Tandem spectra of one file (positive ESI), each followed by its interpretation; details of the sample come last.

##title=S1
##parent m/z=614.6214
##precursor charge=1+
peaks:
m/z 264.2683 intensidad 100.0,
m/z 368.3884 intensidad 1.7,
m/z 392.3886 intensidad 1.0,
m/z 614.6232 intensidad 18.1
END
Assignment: Tentatively the lipid Cer 42:1;O2 (C42H83NO3, [M+H-2H2O]+). Observed at 25.1 min.
Peak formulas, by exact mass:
614.6232 C42H80NO+ (precursor)
264.2683 C18H34N+

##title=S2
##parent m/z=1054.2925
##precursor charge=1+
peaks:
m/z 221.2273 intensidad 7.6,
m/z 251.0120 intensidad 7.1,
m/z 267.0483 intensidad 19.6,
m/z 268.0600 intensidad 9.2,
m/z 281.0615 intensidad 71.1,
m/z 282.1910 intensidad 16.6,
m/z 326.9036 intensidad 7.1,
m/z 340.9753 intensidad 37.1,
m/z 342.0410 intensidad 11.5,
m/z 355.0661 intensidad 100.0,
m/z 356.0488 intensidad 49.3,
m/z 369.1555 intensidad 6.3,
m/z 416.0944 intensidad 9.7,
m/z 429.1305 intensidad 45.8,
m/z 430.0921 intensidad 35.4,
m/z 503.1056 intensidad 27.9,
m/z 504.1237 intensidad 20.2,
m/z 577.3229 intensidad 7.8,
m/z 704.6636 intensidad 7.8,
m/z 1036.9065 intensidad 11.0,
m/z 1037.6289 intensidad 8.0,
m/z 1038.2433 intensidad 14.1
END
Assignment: Likely siloxane background ion. A better scan would help confirm this. Observed at 25.1 min.

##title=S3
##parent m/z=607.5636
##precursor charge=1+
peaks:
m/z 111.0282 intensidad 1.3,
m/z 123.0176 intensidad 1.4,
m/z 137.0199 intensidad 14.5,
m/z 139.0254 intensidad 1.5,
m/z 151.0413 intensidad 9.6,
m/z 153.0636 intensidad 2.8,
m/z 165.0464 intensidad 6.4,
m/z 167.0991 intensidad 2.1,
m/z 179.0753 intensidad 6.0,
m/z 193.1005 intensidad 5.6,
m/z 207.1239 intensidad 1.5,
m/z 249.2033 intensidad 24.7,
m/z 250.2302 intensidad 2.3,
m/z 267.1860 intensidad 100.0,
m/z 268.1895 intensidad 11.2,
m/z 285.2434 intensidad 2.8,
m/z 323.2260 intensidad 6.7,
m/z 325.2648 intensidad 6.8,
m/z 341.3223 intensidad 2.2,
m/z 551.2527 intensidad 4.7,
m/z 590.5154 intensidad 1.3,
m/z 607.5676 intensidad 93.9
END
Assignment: The ion is C39H75O4+. A better scan would help confirm this. Some main peaks are unassigned, so the spectrum may be mixed. Observed at 24.8 min.

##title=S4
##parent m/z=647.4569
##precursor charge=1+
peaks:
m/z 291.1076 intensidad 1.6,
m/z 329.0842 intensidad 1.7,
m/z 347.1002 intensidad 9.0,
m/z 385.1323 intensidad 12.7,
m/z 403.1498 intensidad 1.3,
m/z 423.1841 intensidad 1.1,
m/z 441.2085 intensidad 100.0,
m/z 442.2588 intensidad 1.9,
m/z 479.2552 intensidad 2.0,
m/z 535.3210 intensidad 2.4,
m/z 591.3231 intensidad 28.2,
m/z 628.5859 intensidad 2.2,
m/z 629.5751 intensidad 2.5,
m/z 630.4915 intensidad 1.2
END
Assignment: The ion is C42H64O3P+. A better scan would help confirm this. Observed at 24.5 min.

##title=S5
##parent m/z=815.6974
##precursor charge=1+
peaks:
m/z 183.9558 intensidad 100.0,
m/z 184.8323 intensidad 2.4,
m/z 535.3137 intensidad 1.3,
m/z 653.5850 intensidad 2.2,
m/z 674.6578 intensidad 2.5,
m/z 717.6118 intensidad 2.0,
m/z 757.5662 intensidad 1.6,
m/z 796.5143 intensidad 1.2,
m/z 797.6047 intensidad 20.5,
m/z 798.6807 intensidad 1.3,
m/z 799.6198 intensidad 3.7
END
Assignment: The ion is C47H96N2O6P+. A better scan would help confirm this. Observed at 24.6 min.

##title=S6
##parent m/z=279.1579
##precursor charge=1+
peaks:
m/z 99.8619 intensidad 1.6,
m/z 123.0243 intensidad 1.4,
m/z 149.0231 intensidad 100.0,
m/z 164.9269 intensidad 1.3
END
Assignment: Likely formula C16H22O4 ([M+H]+, ion C16H23O4+). Observed at 24.7 min.
Peak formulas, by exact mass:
149.0231 C8H5O3+
Ranked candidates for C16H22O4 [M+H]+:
26% Octyl hydrogen phthalate, CCCCCCCCOC(=O)c1ccccc1C(=O)O
5% Dibutyl phthalate, CCCCOC(=O)c1ccccc1C(=O)OCCCC
5% Diisobutyl phthalate, CC(C)COC(=O)c1ccccc1C(=O)OCC(C)C
64% other

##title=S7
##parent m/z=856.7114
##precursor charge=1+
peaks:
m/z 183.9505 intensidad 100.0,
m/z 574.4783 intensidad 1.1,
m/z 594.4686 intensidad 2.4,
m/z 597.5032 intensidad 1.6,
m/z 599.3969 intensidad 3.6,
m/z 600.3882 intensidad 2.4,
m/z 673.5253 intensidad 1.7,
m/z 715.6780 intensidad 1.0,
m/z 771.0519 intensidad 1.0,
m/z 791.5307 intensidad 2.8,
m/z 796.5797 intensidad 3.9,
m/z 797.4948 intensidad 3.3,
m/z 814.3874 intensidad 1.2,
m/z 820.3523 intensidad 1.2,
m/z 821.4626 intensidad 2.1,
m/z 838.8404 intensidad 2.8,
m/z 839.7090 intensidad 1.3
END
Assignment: Ion formula probably C50H99NO7P+. A better scan would help confirm this. Some main peaks are unassigned, so the spectrum may be mixed. Observed at 24.8 min.

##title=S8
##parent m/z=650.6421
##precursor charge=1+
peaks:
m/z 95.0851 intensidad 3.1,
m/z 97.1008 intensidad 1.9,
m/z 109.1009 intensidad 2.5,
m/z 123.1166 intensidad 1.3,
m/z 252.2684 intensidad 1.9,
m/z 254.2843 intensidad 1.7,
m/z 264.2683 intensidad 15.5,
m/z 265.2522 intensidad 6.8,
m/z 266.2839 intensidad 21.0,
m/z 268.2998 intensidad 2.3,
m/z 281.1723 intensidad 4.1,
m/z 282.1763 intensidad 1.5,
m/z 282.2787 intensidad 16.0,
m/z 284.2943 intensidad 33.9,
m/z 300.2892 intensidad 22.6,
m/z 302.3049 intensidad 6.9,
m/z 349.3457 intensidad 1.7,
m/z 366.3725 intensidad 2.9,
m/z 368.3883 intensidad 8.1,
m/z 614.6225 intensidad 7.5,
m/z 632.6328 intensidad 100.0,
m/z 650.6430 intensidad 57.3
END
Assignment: Tentatively the lipid Cer 42:1;O2 (C42H83NO3, [M+H]+). Observed at 24.6 min.
Peak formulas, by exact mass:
650.6430 C42H84NO3+ (precursor)
632.6328 C42H82NO2+ (loss of H2O)
614.6225 C42H80NO+ (loss of 2 H2O)
368.3883 C24H50NO+
302.3049 C18H40NO2+
300.2892 C18H38NO2+
284.2943 C18H38NO+
282.2787 C18H36NO+
266.2839 C18H36N+
265.2522 C18H33O+
264.2683 C18H34N+

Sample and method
Species: Homo sapiens
Mass spectrometer: LTQ Velos ETD
Clinical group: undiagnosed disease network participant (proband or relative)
Material: blood plasma
Method: LC-MS/MS lipidomics positive mode
Data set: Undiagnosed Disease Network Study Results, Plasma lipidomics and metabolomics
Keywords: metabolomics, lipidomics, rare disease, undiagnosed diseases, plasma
